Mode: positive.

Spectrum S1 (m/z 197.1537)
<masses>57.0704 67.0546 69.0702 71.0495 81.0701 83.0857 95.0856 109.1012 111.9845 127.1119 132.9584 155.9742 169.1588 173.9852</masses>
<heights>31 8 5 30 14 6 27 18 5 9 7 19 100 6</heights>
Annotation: Tentatively 5-oxododecanoic Acid, CCCCCCCC(=O)CCCC(=O)O or a related isomer (C12H22O3, [M+H-H2O]+). Retention time: 10.9 min.
Assigned peaks: 169.1588 C11H21O+ (CO lost); 127.1119 C8H15O+ (C4H6O lost); 109.1012 C8H13+ (C4H8O2 lost); 95.0856 C7H11+; 83.0857 C6H11+; 81.0701 C6H9+; 71.0495 C4H7O+; 69.0702 C5H9+; 67.0546 C5H7+; 57.0704 C4H9+
Structure candidates for C12H22O3 [M+H-H2O]+, most likely first: 5-oxododecanoic Acid, CCCCCCCC(=O)CCCC(=O)O (0.43); 4-keto lauric acid, CCCCCCCCC(=O)CCC(=O)O (0.03); not listed (0.54)

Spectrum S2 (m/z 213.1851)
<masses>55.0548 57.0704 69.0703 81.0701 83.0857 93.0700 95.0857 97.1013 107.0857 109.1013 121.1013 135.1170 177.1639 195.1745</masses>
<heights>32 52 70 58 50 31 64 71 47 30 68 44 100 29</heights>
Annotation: Losses from the precursor: H2O to 195.1745, 2 H2O to 177.1639. Low-mass fragments fit 109.1013 C8H13+, 97.1013 C7H13+, 95.0857 C7H11+, 83.0857 C6H11+, 81.0701 C6H9+, 69.0703 C5H9+, 57.0704 C4H9+, 55.0548 C4H7+. No confident formula. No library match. Retention time: 10.4 min.

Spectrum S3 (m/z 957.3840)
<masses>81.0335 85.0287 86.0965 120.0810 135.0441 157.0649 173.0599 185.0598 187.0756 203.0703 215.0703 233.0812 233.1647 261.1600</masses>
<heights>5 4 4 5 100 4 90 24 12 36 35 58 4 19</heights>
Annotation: Low-mass fragments fit 120.0810 C8H10N+, 81.0335 C5H5O+. No confident formula. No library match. Retention time: 7.7 min.

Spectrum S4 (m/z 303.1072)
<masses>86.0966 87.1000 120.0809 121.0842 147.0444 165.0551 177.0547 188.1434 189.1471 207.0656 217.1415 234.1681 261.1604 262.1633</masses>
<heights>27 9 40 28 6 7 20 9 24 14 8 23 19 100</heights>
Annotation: Low-mass fragments fit 120.0809 C8H10N+, 86.0966 C5H12N+. No confident formula. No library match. Retention time: 7.7 min.

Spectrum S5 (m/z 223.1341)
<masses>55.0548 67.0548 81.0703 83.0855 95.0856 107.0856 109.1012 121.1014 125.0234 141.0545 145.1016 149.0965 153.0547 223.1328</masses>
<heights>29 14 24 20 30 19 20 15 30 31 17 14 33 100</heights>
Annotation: Low-mass fragments fit 153.0547 C8H9O3+, 149.0965 C10H13O+, 145.1016 C11H13+, 141.0545 C7H9O3+, 125.0234 C6H5O3+, 121.1014 C9H13+, 109.1012 C8H13+, 107.0856 C8H11+, 95.0856 C7H11+, 83.0855 C6H11+, 81.0703 C6H9+, 67.0548 C5H7+, 55.0548 C4H7+. No confident formula. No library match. Retention time: 8.2 min.

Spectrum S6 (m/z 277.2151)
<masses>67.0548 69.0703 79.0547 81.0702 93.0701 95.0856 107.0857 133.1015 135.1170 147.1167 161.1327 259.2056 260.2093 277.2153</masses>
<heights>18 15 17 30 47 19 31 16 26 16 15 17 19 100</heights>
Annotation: Losses from the precursor: H2O to 259.2056. Low-mass fragments fit 161.1327 C12H17+, 147.1167 C11H15+, 135.1170 C10H15+, 133.1015 C10H13+, 107.0857 C8H11+, 95.0856 C7H11+, 93.0701 C7H9+, 81.0702 C6H9+, 79.0547 C6H7+, 69.0703 C5H9+, 67.0548 C5H7+. No confident formula. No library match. Retention time: 8.3 min.

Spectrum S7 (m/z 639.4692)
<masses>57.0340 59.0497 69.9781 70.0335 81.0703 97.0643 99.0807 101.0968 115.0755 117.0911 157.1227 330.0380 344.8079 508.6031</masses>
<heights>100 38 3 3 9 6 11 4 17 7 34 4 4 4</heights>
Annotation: Best ion formula, uncertain: C33H67O11+. Retention time: 11.9 min.
Assigned peaks: 157.1227 C9H17O2+; 117.0911 C6H13O2+; 115.0755 C6H11O2+; 99.0807 C6H11O+; 97.0643 C6H9O+; 81.0703 C6H9+; 59.0497 C3H7O+; 57.0340 C3H5O+
Structure candidates, most likely first: PPG (11), CC(O)COC(C)COC(C)COC(C)COC(C)COC(C)COC(C)COC(C)COC(C)COC(C)COC(C)CO as [M+H-H2O]+ (0.08); C=CCOCC(C)OCC(C)OCC(C)OCC(C)OCC(C)OCC(C)OCC(C)OCC(C)OCC(C)OCC(C)O as [M+H]+ (in silico) (0.06); C=CCOC(C)COC(C)COC(C)COC(C)COC(C)COC(C)COC(C)COC(C)COC(C)COC(C)CO as [M+H]+ (in silico) (0.06); not listed (0.80)

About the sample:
Organism: Bacteroides thetaiotaomicron
Acquired on: Q Exactive
Preparation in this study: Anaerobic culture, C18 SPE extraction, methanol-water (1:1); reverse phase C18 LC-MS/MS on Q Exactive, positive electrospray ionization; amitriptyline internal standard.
Treatment: Buns extract
Method: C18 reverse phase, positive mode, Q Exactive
Time: 72 h
Extract: C18 SPE, methanol-water (1:1)
Medium: PSB
Strain: VPI-5482
Data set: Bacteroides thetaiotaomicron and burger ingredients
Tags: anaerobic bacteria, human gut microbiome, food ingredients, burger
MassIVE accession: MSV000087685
